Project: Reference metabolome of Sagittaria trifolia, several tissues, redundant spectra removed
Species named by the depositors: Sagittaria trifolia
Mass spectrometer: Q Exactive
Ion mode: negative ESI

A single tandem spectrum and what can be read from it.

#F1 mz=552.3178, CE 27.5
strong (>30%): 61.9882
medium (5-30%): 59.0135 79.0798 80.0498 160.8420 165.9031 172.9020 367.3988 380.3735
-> Small ions: 59.0135 C2H3O2-. Candidate ion formulas, none certain: C29H46NO9- 0.10. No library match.
